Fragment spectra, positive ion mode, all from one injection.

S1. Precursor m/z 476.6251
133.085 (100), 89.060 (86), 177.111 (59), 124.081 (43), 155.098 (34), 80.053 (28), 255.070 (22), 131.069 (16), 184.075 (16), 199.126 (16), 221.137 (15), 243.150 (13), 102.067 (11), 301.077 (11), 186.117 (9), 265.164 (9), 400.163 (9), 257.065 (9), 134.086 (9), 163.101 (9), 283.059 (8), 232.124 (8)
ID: By mass alone: 89.060 C4H9O2+. Eluted at 3.9 min.

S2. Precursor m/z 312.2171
312.217 (100, precursor), 85.027 (48, C4H5O2+), 253.140 (21, C14H21O4+ (loss of C3H9N)), 202.088 (9), 310.200 (7), 226.000 (5), 169.122 (4, C10H17O2+), 264.125 (4), 291.207 (4), 154.125 (4), 86.097 (4, C5H12N+), 84.926 (4), 255.201 (3), 132.099 (3), 181.069 (3), 265.103 (3), 125.104 (3), 154.084 (3), 308.070 (3), 248.202 (3), 275.194 (3), 126.020 (3)
ID: Ion formula probably C17H30NO4+. Eluted at 3.9 min.

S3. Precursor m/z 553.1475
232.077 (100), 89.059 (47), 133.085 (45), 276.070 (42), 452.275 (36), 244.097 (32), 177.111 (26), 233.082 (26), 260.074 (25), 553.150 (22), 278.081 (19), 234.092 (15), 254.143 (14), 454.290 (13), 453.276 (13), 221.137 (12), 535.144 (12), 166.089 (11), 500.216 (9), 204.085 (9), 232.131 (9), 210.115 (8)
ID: By mass alone: 89.059 C4H9O2+. Eluted at 4.0 min.

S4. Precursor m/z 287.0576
287.057 (100, precursor), 156.019 (11, C7H7ClNO+), 224.093 (7, C14H12N2O+•), 181.016 (6, C8H6ClN2O+), 222.079 (2), 223.086 (2, C14H11N2O+ (loss of CHClO)), 259.057 (2), 216.044 (2, C12H9ClN2+•), 195.091 (1, C13H11N2+ (loss of C2HClO2)), 214.043 (1), 128.028 (1), 230.035 (1, C13H9ClNO+ (loss of C2H3NO)), 258.056 (1), 242.040 (1), 179.075 (1), 205.078 (1), 243.041 (1, C14H10ClNO+•), 158.021 (1), 157.023 (1), 141.003 (1), 209.020 (1), 244.042 (1)
ID: Ion formula probably C15H12ClN2O2+. Eluted at 3.9 min.

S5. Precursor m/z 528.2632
430.295 (100, C26H40NO4+ (loss of H2O4S)), 412.283 (84, C23H42NO3S+), 89.059 (70, C4H9O2+), 133.086 (55, C6H13O3+), 431.299 (45), 177.111 (35, C8H17O4+), 221.139 (31, C13H19NO2+•), 413.287 (25), 188.104 (24), 355.263 (22), 337.248 (20, C24H33O+), 102.067 (17), 197.080 (17, C10H13O4+), 166.087 (16), 210.115 (16, C8H20NO3S+), 309.256 (15), 144.076 (15), 510.251 (14, C26H40NO7S+ (loss of H2O)), 131.071 (13, C6H11O3+), 526.281 (13), 254.145 (13), 199.126 (11)
ID: Ion C26H42NO8S+, likely [M+H]+ of C26H41NO8S; structure open. Eluted at 3.9 min.

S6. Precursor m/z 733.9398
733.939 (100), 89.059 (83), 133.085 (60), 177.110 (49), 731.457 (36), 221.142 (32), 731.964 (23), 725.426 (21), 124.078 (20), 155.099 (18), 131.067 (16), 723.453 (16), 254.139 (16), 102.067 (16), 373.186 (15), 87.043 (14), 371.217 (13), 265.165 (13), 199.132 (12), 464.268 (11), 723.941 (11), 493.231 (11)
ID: By mass alone: 89.059 C4H9O2+, 87.043 C4H7O2+. Eluted at 3.9 min.

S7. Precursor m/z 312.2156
312.217 (100, precursor), 85.028 (41, C4H5O2+), 310.201 (17), 253.144 (9), 162.109 (7), 144.101 (7, C7H14NO2+), 109.102 (7), 123.116 (5, C9H15+), 79.053 (4, C6H7+), 308.085 (4), 254.146 (4), 83.060 (3), 172.939 (3), 123.075 (3), 159.049 (3), 239.162 (3, C14H23O3+ (loss of C3H7NO)), 95.087 (3), 271.117 (3), 193.056 (3), 235.148 (3), 241.902 (3), 86.028 (2)
ID: Ion C17H30NO4+, likely [M+H]+ of C17H29NO4; structure open. Eluted at 3.9 min.

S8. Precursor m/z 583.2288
583.226 (100, precursor), 407.195 (38, C24H27N2O4+), 222.090 (27, C15H12NO+), 89.060 (24, C4H9O2+), 133.085 (14, C6H13O3+), 224.127 (12, C12H18NO3+), 408.200 (11), 456.105 (10, C23H20O10+•), 177.113 (9, C11H15NO+•), 194.094 (8, C14H12N+), 283.147 (8), 196.076 (8), 206.116 (5, C12H16NO2+), 131.069 (4, C6H11O3+), 284.143 (4, C21H18N+), 145.100 (4, C11H13+), 449.194 (4, C27H29O6+), 307.199 (4, C17H27N2O3+), 151.076 (4), 221.137 (4, C10H21O5+), 147.059 (4), 107.067 (4)
ID: Likely COc1ccccc1OCCNCC(COc1cccc2[nH]c3ccccc3c12)OC1OC(C(=O)O)C(O)C(O)C1O or a close isomer (C30H34N2O10, [M+H]+). Eluted at 3.8 min.
Ranked candidates for C30H34N2O10 [M+H]+: COc1ccccc1OCCNCC(COc1cccc2[nH]c3ccccc3c12)OC1OC(C(=O)O)C(O)C(O)C1O, p=0.45 | COc1ccccc1OCCN(CC(O)COc1cccc2[nH]c3ccccc3c12)C1OC(C(=O)O)C(O)C(O)C1O, p=0.09 | other, p=0.46

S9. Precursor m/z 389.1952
371.185 (100, C22H27O5+ (loss of H2O)), 161.095 (49, C11H13O+), 387.236 (27), 135.079 (23, C9H11O+), 187.109 (22, C13H15O+), 185.095 (19, C13H13O+), 353.173 (18, C22H25O4+ (loss of 2 H2O)), 372.190 (16), 307.168 (15, C21H23O2+ (loss of CH6O4)), 253.156 (14, C18H21O+), 280.187 (13), 121.063 (11, C8H9O+), 173.091 (11), 335.166 (10), 159.080 (9, C11H11O+), 249.128 (9), 149.093 (9), 143.082 (8), 165.089 (8, C10H13O2+), 199.112 (8), 238.132 (7), 197.094 (7, C14H13O+)
ID: Ion C22H29O6+, likely [M+H]+ of C22H28O6; structure open. Eluted at 3.9 min.
Ranked candidates for C22H28O6 [M+H]+: Macquarimicin B, CC(=O)CC1C2=C(O)CC(CC(O)CC3C=CC4C(=O)C(C)CC4C31)OC2=O, p=0.14 | CC1CC2C(C(O)CC3(C)C2CCC3(O)C(=O)C(=O)O)C2(C)C=CC(=O)C=C12 (in silico), p=0.05 | other, p=0.81

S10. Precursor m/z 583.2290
583.229 (100, precursor), 407.196 (30), 222.091 (18, C15H12NO+), 194.097 (10), 89.059 (10, C4H9O2+), 133.085 (7, C6H13O3+), 180.104 (7), 283.140 (7, C17H19N2O2+), 408.197 (7), 224.126 (6, C12H18NO3+), 146.093 (6), 265.156 (5, C19H21O+), 177.109 (5), 223.095 (4), 472.204 (4), 180.075 (4), 284.148 (4, C14H22NO5+), 248.124 (3), 183.066 (3, C12H9NO+•), 390.295 (3), 465.217 (3), 196.076 (3, C13H10NO+)
ID: Likely COc1ccccc1OCCNCC(COc1cccc2[nH]c3ccccc3c12)OC1OC(C(=O)O)C(O)C(O)C1O or a close isomer (C30H34N2O10, [M+H]+). Eluted at 3.9 min.
Ranked candidates for C30H34N2O10 [M+H]+: COc1ccccc1OCCNCC(COc1cccc2[nH]c3ccccc3c12)OC1OC(C(=O)O)C(O)C(O)C1O, p=0.45 | COc1ccccc1OCCN(CC(O)COc1cccc2[nH]c3ccccc3c12)C1OC(C(=O)O)C(O)C(O)C1O, p=0.10 | COc1ccccc1OCCNCC(O)COc1cccc2c1c1ccccc1n2C1OC(C(=O)O)C(O)C(O)C1O (in silico), p=0.04 | other, p=0.41

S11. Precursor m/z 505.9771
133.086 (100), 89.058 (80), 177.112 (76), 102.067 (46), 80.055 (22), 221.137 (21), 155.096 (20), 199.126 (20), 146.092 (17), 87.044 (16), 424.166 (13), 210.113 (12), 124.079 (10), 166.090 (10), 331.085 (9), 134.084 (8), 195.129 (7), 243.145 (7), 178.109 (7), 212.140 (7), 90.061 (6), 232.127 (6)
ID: By mass alone: 89.058 C4H9O2+, 87.044 C4H7O2+. Eluted at 3.9 min.

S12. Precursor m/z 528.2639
133.085 (100, C6H13O3+), 412.284 (93, C23H42NO3S+), 430.294 (87, C26H40NO4+ (loss of H2O4S)), 89.059 (74, C4H9O2+), 177.112 (55, C8H17O4+), 337.252 (39), 155.098 (27), 124.080 (23), 431.298 (22), 355.262 (21), 309.258 (21, C20H37S+), 199.125 (20), 188.102 (17), 102.067 (15), 159.115 (15, C12H15+), 197.080 (14, C10H13O4+), 243.150 (14), 232.129 (14), 166.090 (13), 221.139 (13, C13H19NO2+•), 215.178 (13, C16H23+), 525.951 (12)
ID: Ion C26H42NO8S+, likely [M+H]+ of C26H41NO8S; structure open. Eluted at 4.0 min.

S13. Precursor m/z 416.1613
416.160 (100, precursor), 398.153 (15), 260.057 (7, C13H9FN2O3+•), 329.114 (5), 355.136 (4), 399.160 (3), 301.086 (3, C17H14FO4+), 357.115 (3), 284.062 (2, C14H10N3O4+), 204.068 (2), 344.107 (2), 285.061 (2, C15H11NO5+•), 203.078 (2), 247.056 (2, C11H9N3O4+•), 301.122 (2, C18H18FO3+), 188.049 (1), 241.080 (1, C10H13N2O5+), 327.131 (1), 218.025 (1), 400.156 (1), 216.078 (1), 387.118 (1)
ID: Ion formula probably C21H23FN3O5+. Eluted at 4.0 min.

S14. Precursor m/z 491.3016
89.059 (100), 133.084 (61), 177.111 (53), 155.097 (49), 221.138 (32), 102.066 (27), 87.043 (21, C4H7O2+), 134.088 (16), 223.147 (16, C17H19+), 80.053 (15), 169.066 (14), 199.124 (14), 124.077 (12), 188.100 (12), 314.170 (11, C16H26O6+•), 103.039 (11, C4H7O3+), 168.102 (10), 184.105 (10), 243.156 (9, C13H23O4+), 271.132 (9, C17H19O3+), 227.153 (8), 437.237 (7)
ID: Ion formula probably C28H43O7+. A better scan would help confirm this. Eluted at 3.9 min.

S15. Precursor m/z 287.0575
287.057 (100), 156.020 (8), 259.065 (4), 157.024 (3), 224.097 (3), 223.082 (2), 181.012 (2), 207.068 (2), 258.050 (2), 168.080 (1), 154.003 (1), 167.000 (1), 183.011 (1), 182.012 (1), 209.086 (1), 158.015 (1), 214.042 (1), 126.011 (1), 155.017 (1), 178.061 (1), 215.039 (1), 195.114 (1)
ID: Ion formula probably C15H12ClN2O2+. Eluted at 4.0 min.

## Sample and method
Organism: Homo sapiens
Mass spectrometer: maXis
Study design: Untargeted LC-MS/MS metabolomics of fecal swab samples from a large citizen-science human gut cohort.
Material: feces
Extract: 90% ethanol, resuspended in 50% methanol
Title: AmericanGut3K dataset
Keywords: Fecal
Repository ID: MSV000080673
